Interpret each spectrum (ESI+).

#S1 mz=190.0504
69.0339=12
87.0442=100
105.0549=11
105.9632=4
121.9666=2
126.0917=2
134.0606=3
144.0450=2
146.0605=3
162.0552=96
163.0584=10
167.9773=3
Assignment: Composition C10H8NO3+; not identified further. It comes off at 2.0 min.

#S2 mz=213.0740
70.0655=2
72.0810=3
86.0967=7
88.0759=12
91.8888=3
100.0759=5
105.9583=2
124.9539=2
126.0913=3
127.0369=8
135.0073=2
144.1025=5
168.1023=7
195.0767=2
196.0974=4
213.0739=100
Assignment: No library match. Formula: undetermined. Low-mass fragments fit 70.0655 C4H8N+. Often a marker: 70.0655 (proline immonium); isomers are possible. It comes off at 2.0 min.

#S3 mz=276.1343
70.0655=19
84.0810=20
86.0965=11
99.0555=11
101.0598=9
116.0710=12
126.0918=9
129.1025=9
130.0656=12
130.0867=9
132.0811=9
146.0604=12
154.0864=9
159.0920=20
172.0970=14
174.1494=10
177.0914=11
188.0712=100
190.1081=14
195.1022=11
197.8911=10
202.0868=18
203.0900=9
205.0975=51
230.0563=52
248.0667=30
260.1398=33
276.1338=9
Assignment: Tentatively Alanyl-tryptophan, CC(N)C(=O)NC(Cc1c[nH]c2ccccc12)C(=O)O or a related isomer (C14H17N3O3, [M+H]+). Likely class: Carboxylic acids and derivatives. Confidence 0.67. It comes off at 2.0 min.
Possible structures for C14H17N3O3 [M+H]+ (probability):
- Alanyl-tryptophan, CC(N)C(=O)NC(Cc1c[nH]c2ccccc12)C(=O)O, p=0.67
- other, p=0.33
Annotated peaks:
- 276.1338 C14H18N3O3+ precursor
- 205.0975 C11H13N2O2+ (loss of C3H5NO)
- 202.0868 C12H12NO2+ (loss of C2H6N2O)
- 195.1022 C11H15O3+ (loss of C3H3N3)
- 188.0712 C11H10NO2+ (loss of C3H8N2O)
- 177.0914 C11H13O2+ (loss of C3H5N3O)
- 172.0970 C8H14NO3+
- 159.0920 C10H11N2+
- 154.0864 C8H12NO2+
- 146.0604 C9H8NO+
- 132.0811 C9H10N+
- 130.0867 C6H12NO2+
- 130.0656 C9H8N+
- 129.1025 C6H13N2O+
- 126.0918 C7H12NO+
- 116.0710 C5H10NO2+
- 101.0598 C5H9O2+
- 99.0555 C4H7N2O+
- 86.0965 C5H12N+
- 84.0810 C5H10N+
- 70.0655 C4H8N+

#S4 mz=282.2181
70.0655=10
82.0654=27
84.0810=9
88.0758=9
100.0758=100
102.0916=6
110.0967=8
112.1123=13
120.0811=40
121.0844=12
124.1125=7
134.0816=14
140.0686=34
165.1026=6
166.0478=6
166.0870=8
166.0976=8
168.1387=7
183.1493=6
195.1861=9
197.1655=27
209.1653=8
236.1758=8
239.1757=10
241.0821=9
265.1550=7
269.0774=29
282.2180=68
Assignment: Composition C15H28N3O2+; not identified further. This scan alone may not settle the call. Confidence 0.91. It comes off at 2.0 min.
Annotated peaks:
- 282.2180 C15H28N3O2+ precursor
- 239.1757 C13H23N2O2+ (loss of C2H5N)
- 236.1758 C13H22N3O+ (loss of C2H6O)
- 209.1653 C12H21N2O+ (loss of C3H7NO)
- 197.1655 C11H21N2O+ (loss of C4H7NO)
- 195.1861 C12H23N2+ (loss of C3H5NO2)
- 183.1493 C10H19N2O+ (loss of C5H9NO)
- 168.1387 C10H18NO+
- 166.0976 C8H12N3O+
- 166.0870 C9H12NO2+
- 165.1026 C9H13N2O+
- 124.1125 C8H14N+
- 120.0811 C8H10N+
- 112.1123 C7H14N+
- 110.0967 C7H12N+
- 102.0916 C5H12NO+
- 100.0758 C5H10NO+
- 88.0758 C4H10NO+
- 84.0810 C5H10N+
- 82.0654 C5H8N+
- 70.0655 C4H8N+

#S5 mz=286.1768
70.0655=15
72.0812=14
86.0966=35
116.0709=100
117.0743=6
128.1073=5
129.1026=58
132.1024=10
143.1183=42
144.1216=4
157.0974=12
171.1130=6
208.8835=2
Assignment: Tentatively Gly-Ile-Pro, CCC(C)C(NC(=O)CN)C(=O)N1CCCC1C(=O)O or a related isomer (C13H23N3O4, [M+H]+). Likely class: Carboxylic acids and derivatives. Confidence 0.51. It comes off at 2.0 min.
Possible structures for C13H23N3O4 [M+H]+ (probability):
- Gly-Ile-Pro, CCC(C)C(NC(=O)CN)C(=O)N1CCCC1C(=O)O, p=0.51
- Gly-Leu-Pro, CC(C)CC(NC(=O)CN)C(=O)N1CCCC1C(=O)O, p=0.07
- other, p=0.42
Annotated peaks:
- 171.1130 C8H15N2O2+
- 157.0974 C7H13N2O2+
- 143.1183 C7H15N2O+
- 132.1024 C6H14NO2+
- 129.1026 C6H13N2O+
- 128.1073 C7H14NO+
- 116.0709 C5H10NO2+
- 86.0966 C5H12N+
- 72.0812 C4H10N+
- 70.0655 C4H8N+

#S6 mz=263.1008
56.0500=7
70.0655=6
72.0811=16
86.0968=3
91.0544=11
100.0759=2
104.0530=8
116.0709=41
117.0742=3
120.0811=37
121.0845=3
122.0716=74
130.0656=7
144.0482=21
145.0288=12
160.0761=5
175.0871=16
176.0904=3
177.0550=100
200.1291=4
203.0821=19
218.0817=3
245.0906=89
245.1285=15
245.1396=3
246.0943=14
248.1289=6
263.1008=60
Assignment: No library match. Formula: undetermined. Neutral losses: H2O to 245.0906. Low-mass fragments fit 122.0716 C6H8N3+, 120.0811 C8H10N+, 116.0709 C5H10NO2+, 91.0544 C7H7+, 72.0811 C4H10N+, 70.0655 C4H8N+, 56.0500 C3H6N+. Often a marker: 120.0811 (phenylalanine immonium); isomers are possible. It comes off at 2.0 min.

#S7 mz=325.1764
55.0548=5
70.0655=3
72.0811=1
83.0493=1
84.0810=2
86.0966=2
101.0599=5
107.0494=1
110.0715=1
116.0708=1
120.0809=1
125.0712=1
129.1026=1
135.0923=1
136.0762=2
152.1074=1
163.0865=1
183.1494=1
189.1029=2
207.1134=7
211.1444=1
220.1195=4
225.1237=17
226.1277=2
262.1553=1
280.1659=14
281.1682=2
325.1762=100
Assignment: Best ion formula, uncertain: C16H25N2O5+. This spectrum alone may not be enough to confirm it. Confidence 0.61. It comes off at 2.0 min.
Annotated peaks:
- 325.1762 C16H25N2O5+ precursor
- 225.1237 C11H17N2O3+
- 220.1195 C9H18NO5+
- 211.1444 C11H19N2O2+
- 207.1134 C11H15N2O2+
- 189.1029 C11H13N2O+
- 183.1494 C10H19N2O+
- 163.0865 C9H11N2O+
- 152.1074 C9H14NO+
- 136.0762 C8H10NO+
- 135.0923 C8H11N2+
- 129.1026 C6H13N2O+
- 125.0712 C6H9N2O+
- 120.0809 C8H10N+
- 116.0708 C5H10NO2+
- 107.0494 C7H7O+
- 101.0599 C5H9O2+
- 86.0966 C5H12N+
- 84.0810 C5H10N+
- 83.0493 C5H7O+
- 72.0811 C4H10N+
- 70.0655 C4H8N+
- 55.0548 C4H7+

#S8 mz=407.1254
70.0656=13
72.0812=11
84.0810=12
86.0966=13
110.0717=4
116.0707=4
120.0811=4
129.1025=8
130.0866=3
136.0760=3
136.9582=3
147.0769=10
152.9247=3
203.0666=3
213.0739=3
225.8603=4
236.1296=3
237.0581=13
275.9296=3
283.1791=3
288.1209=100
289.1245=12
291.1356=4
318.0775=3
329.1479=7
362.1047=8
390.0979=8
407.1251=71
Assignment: Best ion formula, uncertain: C17H24N2NaO6S+. This ion alone may not settle the call. Confidence 0.67. It comes off at 2.0 min.
Annotated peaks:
- 407.1251 C17H24N2NaO6S+ precursor
- 362.1047 C16H21NNaO5S+ (loss of CH3NO)
- 329.1479 C16H22N2NaO4+ (loss of CH2O2S)
- 291.1356 C15H19N2O4+
- 288.1209 C14H19NNaO4+
- 237.0581 C12H13O3S+
- 147.0769 C5H11N2O3+
- 129.1025 C6H13N2O+
- 86.0966 C5H12N+
- 84.0810 C5H10N+
- 72.0812 C4H10N+
- 70.0656 C4H8N+

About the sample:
Organism: Homo sapiens
Mass spectrometer: Q Exactive
Study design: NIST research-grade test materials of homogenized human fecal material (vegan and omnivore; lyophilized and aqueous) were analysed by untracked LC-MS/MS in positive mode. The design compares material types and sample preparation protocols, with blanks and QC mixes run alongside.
Run details: material form: aqueous; material: feces; extract: methanol-water (1:1); method: Q Exactive, C18 reverse phase, positive mode; treatment: vegan diet
Dataset: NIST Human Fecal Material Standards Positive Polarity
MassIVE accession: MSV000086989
